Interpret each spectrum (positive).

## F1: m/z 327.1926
87.045;5 (C4H7O2+)
89.060;22 (C4H9O2+)
101.061;20
103.076;12 (C5H11O2+)
117.093;10
123.093;6
133.086;13 (C6H13O3+)
137.109;7
149.071;18
149.109;10
175.089;25
192.080;9
193.063;9
193.100;100 (C8H18O3P+)
194.101;13
207.115;5 (C9H20O3P+)
210.090;11
211.107;53
212.114;9
250.120;11
251.140;34
327.197;15 (precursor)
Best ion formula, uncertain: C14H32O6P+. The call may need more than this one scan. Confidence 0.62. It comes off at 138 s.

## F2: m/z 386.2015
87.045;34
89.060;100 (C4H9O2+)
102.093;8
103.039;82 (C4H7O3+)
103.077;54
117.055;39 (C5H9O3+)
131.072;14
133.086;78 (C6H13O3+)
147.067;16
147.104;16
149.073;9
161.083;14 (C10H11NO+•)
175.061;17 (C7H11O5+)
175.099;12 (C11H13NO+•)
177.112;21 (C8H17O4+)
191.094;12 (C11H13NO2+•)
193.097;24
219.088;16
239.149;16 (C10H23O6+)
341.185;14
341.222;13
369.182;12
Best ion formula, uncertain: C15H32NO10+. Confidence 0.67. It comes off at 139 s.

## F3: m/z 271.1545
84.961;10
90.056;4
106.066;7 (C7H8N+)
108.069;5
123.092;100 (C7H11N2+)
124.077;8
124.097;8
149.071;13 (C8H9N2O+)
150.104;3
155.072;4
156.175;13
188.082;4
192.912;4
210.924;8
213.067;8
214.059;33
230.093;4
248.904;4
254.133;12
256.073;9
266.915;4
271.155;45 (precursor)
Likely formula C15H18N4O ([M+H]+, ion C15H19N4O+). Likely class: Benzene and substituted derivatives. Confidence 0.82. It comes off at 139 s.
Ranked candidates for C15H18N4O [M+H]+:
1,3-bis(5-amino-2-methylphenyl)urea, Cc1ccc(N)cc1NC(=O)Nc1cc(N)ccc1C, p=0.18
1,3-bis(3-amino-4-methylphenyl)urea, Cc1ccc(NC(=O)Nc2ccc(C)c(N)c2)cc1N, p=0.09
none of these, p=0.73

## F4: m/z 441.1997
89.061;1
91.963;1
98.099;1
103.076;1 (C5H11O2+)
185.871;1
217.746;1
293.141;4 (C17H17N4O+)
319.116;23 (C16H16N4NaO2+)
320.126;5 (C16H17N4NaO2+•)
441.201;100 (precursor)
Likely formula C23H26N6O2 ([M+Na]+, ion C23H26N6NaO2+). This ion alone may not settle the call. Confidence 0.86. It comes off at 140 s.

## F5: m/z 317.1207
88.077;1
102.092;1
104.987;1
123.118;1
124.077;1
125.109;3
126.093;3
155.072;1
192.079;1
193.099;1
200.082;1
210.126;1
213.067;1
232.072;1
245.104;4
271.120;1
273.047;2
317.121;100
Best ion formula, uncertain: C12H22NaO8+. This scan alone may not settle the call. It comes off at 140 s.

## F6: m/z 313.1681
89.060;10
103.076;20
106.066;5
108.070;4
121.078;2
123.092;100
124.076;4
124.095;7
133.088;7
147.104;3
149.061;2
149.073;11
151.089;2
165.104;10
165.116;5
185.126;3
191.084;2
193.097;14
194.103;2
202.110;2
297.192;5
Fragments with one fitting formula: 123.092 C7H11N2+, 89.060 C4H9O2+. Ranked ion formulas (unconfirmed): C15H26N2O3P+ (77% of fragment height). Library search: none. It comes off at 140 s.

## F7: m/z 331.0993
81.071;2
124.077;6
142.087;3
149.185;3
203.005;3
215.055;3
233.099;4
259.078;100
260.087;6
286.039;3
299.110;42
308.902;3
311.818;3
Formula: undetermined. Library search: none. It comes off at 141 s.

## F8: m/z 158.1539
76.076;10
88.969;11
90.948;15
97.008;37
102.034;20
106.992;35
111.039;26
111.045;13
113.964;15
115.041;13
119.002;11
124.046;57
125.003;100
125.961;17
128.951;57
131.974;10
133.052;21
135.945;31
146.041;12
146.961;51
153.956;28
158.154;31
Best ion formula, uncertain: C9H20NO+. Much of the strong signal is not assigned to this ion. It comes off at 141 s.

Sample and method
Source: Homo sapiens
Acquired on: Q Exactive
Preparation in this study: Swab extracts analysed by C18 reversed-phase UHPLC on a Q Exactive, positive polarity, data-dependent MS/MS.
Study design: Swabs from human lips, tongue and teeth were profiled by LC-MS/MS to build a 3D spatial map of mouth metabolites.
Method: C18 RP-UHPLC, Q Exactive, positive mode
Material: mouth swab
Project: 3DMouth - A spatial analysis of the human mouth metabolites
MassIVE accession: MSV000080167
